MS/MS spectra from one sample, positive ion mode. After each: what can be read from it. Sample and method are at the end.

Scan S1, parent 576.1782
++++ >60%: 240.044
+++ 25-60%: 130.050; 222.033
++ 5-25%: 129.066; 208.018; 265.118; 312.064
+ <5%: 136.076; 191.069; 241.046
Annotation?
Low-mass fragments fit 130.050 C5H8NO3+, 129.066 C5H9N2O2+. Formula: undetermined. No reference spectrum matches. Retention 1.5 min.

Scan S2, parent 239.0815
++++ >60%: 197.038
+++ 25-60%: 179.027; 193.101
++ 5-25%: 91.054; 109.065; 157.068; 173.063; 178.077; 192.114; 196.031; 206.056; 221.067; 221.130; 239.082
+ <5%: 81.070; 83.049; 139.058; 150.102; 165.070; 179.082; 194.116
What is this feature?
Low-mass fragments fit 109.065 C7H9O+, 91.054 C7H7+. Formula: undetermined. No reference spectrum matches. Retention 1.3 min.

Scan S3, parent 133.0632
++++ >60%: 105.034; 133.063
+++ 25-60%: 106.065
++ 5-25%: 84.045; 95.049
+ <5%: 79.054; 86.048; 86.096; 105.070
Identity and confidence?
Low-mass fragments fit 79.054 C6H7+. Formula: undetermined. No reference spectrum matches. Retention 1.6 min.

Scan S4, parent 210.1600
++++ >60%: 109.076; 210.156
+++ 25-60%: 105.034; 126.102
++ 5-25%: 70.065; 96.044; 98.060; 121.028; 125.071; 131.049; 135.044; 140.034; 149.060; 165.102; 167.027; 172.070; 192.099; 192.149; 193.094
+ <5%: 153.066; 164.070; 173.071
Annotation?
Precursor loses H2O to 192.149, C2H7N to 165.102. Low-mass fragments fit 126.102 C6H12N3+, 109.076 C6H9N2+, 98.060 C5H8NO+, 96.044 C5H6NO+, 70.065 C4H8N+. Formula candidates: C11H20N3O+, score 0.86. The first would be C11H19N3O as [M+H]+. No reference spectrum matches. Retention 1.3 min.

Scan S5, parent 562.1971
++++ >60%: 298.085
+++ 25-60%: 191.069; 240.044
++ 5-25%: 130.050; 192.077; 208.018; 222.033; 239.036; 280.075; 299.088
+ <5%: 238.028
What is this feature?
Low-mass fragments fit 130.050 C5H8NO3+. Formula: undetermined. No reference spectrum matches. Retention 1.5 min.

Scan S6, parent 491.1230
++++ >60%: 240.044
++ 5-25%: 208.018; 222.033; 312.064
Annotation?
Formula candidates: C21H23N4O8S+, score 0.15. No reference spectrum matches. Retention 1.4 min.

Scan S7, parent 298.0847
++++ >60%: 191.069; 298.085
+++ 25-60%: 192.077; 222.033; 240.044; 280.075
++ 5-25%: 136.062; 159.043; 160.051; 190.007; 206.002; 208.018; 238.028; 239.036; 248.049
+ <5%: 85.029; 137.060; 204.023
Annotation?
Precursor loses H2O to 280.075. Likely formula C12H15N3O4S ([M+H]+, ion C12H16N3O4S+). Class: Benzimidazoles. Retention 1.5 min.
Candidates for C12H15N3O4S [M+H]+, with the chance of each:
- Albendazole Sulfone, CCCS(=O)(=O)c1ccc2nc(NC(=O)OC)[nH]c2c1, p=0.22
- COC(=O)Nc1nc2ccc(S(=O)CCCO)cc2[nH]1 (in silico), p=0.07
- COC(=O)Nc1nc2ccc(S(=O)CC(C)O)cc2[nH]1 (in silico), p=0.05
- none of these, p=0.66

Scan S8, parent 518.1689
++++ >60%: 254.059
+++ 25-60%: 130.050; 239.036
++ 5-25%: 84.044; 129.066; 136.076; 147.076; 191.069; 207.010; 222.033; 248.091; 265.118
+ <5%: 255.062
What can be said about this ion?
Low-mass fragments fit 147.076 C5H11N2O3+, 130.050 C5H8NO3+, 129.066 C5H9N2O2+, 84.044 C4H6NO+. Formula candidates: C23H28N5O7S+, score 0.16. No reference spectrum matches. Retention 1.5 min.

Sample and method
Species: Homo sapiens
Acquired on: Q Exactive
Study design: Metabolomics of human urine, feces and swabs of skin, oral, nasal, anal and vaginal sites from women living along an urbanization gradient, from jungle villages to the city. The design compares rural and urban living within each body site.
Material: urine
Clinical group: healthy
Extract: methanol
Method: C18 positive ESI, Q Exactive
Dataset: Amerindians UrbanizationGradient
Tags: feces, urine, skin, urban
